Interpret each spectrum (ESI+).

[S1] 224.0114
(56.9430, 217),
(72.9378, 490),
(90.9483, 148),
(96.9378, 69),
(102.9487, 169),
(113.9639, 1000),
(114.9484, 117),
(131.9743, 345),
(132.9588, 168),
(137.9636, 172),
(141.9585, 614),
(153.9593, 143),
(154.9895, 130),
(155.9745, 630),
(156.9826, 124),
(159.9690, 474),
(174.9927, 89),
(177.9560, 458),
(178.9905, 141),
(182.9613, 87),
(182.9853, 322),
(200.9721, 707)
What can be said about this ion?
Likely inorganic or metal-containing ion. RT 10.8 min.

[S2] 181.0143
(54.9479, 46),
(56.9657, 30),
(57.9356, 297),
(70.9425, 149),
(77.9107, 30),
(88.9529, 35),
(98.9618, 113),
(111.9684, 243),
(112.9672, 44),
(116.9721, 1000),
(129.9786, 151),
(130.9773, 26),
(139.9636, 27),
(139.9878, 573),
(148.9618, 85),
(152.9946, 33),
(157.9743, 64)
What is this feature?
Likely inorganic or metal-containing ion. RT 10.8 min.

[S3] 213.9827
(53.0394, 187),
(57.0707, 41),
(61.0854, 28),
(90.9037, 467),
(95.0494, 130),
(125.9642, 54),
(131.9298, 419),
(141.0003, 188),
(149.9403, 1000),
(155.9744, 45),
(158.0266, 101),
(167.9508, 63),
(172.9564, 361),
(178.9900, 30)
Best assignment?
Likely inorganic or metal-containing ion. This scan alone may not settle the call. RT 10.8 min.

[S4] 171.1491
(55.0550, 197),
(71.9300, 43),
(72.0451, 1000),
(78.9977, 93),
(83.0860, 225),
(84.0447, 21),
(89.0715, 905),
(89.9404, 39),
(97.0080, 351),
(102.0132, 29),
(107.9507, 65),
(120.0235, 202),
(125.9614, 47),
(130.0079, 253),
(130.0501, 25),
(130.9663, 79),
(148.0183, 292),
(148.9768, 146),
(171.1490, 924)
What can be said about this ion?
Best ion formula, uncertain: C9H19N2O+. Possibly formed in the source. RT 10.8 min.
Fragment ions: 171.1490 = C9H19N2O+ precursor; 89.0715 = C3H9N2O+ (C6H10 lost); 83.0860 = C6H11+ (C3H8N2O lost); 72.0451 = C3H6NO+ (C6H13N lost); 55.0550 = C4H7+

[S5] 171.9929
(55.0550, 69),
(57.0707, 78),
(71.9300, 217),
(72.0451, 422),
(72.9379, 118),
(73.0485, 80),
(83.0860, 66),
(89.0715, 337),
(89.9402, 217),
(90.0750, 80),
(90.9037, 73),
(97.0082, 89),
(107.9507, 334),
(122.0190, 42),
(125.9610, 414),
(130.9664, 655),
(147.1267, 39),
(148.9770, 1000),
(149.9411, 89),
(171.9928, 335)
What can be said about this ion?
Likely inorganic or metal-containing ion. RT 10.8 min.

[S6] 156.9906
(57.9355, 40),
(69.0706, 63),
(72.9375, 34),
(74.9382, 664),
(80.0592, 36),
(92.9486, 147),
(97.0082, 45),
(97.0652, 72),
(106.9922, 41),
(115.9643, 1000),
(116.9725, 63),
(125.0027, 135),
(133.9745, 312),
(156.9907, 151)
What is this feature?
Likely inorganic or metal-containing ion. RT 10.8 min.

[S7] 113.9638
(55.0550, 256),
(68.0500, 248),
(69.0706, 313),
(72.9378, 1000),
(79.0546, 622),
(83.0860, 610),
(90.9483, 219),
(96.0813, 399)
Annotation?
Reads as iron adduct ion (FeC2H4NO+). RT 10.8 min.

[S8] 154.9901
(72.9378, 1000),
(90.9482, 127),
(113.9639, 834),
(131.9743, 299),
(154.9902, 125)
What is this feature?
Likely inorganic or metal-containing ion. RT 10.8 min.

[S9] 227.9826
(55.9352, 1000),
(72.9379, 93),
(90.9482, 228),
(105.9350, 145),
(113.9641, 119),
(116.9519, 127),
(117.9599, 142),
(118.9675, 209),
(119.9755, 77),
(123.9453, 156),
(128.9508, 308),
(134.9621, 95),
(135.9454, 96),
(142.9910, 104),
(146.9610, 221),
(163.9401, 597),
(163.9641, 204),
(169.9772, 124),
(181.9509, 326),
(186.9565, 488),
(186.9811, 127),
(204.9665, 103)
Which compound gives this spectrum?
Likely inorganic or metal-containing ion. RT 10.8 min.

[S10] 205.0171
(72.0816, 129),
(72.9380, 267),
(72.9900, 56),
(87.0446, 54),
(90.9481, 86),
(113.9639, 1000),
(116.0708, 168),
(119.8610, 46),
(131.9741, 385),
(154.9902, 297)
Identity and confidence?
Likely inorganic or metal-containing ion. RT 10.8 min.

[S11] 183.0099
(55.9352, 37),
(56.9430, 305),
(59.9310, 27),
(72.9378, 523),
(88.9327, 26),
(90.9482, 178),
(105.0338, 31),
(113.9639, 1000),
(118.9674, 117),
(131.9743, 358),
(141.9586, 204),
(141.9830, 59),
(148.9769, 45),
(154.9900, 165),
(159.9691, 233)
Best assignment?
Likely inorganic or metal-containing ion. RT 10.8 min.

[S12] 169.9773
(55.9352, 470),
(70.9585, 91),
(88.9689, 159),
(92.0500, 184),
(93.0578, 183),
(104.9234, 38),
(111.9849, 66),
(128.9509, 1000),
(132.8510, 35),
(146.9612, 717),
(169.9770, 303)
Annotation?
Likely inorganic or metal-containing ion. RT 10.8 min.

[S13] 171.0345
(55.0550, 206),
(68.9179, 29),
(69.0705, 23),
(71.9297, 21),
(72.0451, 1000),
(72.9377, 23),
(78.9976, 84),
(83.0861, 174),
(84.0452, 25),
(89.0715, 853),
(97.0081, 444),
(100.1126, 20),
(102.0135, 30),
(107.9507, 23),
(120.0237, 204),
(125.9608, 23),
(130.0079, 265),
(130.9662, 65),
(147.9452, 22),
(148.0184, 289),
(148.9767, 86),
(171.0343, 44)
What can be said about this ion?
No confident formula. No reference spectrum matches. RT 10.8 min.

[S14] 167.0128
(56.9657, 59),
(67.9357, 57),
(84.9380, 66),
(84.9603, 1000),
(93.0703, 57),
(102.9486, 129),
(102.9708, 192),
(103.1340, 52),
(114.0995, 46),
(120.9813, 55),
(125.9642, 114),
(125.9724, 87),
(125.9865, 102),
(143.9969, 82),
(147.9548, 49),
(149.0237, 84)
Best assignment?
Likely inorganic or metal-containing ion. RT 10.9 min.

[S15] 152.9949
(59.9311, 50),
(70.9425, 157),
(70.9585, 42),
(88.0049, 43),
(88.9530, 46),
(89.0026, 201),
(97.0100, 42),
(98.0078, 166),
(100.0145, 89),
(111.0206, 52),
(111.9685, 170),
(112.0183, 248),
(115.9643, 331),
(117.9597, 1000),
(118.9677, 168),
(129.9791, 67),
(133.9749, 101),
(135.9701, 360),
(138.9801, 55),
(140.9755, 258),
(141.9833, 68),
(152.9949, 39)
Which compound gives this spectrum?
Likely inorganic or metal-containing ion. RT 10.9 min.

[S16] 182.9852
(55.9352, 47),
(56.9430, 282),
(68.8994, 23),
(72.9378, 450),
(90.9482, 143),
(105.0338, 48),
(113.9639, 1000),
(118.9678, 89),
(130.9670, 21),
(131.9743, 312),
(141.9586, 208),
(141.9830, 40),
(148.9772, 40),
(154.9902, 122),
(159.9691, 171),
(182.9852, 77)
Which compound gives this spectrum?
Likely inorganic or metal-containing ion. RT 10.9 min.

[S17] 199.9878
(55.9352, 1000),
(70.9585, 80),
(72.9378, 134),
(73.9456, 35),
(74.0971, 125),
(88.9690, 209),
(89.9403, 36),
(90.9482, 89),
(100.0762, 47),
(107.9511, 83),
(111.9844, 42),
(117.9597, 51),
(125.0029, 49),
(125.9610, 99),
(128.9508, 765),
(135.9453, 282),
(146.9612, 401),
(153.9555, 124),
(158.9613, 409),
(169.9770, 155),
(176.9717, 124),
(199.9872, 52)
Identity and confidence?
Likely inorganic or metal-containing ion. RT 10.9 min.

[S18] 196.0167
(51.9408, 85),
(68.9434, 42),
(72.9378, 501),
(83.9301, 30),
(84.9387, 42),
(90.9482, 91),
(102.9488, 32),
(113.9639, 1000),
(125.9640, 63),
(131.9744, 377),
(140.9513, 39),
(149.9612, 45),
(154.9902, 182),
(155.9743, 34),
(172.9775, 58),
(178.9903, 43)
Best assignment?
Likely inorganic or metal-containing ion. RT 10.9 min.

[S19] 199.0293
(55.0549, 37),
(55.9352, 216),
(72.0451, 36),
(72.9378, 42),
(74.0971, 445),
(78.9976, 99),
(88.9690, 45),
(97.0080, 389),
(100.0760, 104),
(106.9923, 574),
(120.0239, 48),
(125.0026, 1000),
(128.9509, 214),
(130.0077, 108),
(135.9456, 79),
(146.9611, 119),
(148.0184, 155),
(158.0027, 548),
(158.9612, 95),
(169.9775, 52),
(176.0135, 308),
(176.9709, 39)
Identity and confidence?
No confident formula. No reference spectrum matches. RT 10.9 min.

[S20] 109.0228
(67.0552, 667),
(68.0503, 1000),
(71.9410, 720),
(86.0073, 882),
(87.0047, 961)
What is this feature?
Likely inorganic or metal-containing ion. This scan alone may not settle the call. RT 10.9 min.

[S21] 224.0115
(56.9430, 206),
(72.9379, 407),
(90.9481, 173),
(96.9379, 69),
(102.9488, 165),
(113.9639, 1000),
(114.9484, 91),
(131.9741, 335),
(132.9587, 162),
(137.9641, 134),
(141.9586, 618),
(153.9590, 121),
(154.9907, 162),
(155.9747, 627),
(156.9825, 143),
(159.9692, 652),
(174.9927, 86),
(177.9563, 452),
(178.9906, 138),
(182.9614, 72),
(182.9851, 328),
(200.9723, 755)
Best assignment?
Likely inorganic or metal-containing ion. RT 10.9 min.

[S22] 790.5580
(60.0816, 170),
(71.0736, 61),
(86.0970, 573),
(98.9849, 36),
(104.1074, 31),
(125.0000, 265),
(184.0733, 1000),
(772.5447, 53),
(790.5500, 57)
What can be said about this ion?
A weak lead: PC 34:2;O2, C42H80NO10P, [M+H]+. RT 10.9 min.
Fragment ions: 184.0733 = C5H15NO4P+; 125.0000 = C2H6O4P+; 86.0970 = C5H12N+; 60.0816 = C3H10N+

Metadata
Instrument: Q Exactive
Method: C18 positive, Q Exactive Plus
Run type: blank
Study: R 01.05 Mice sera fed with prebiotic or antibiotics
Keywords: C57Bl/6, Mice, plasma
Accession: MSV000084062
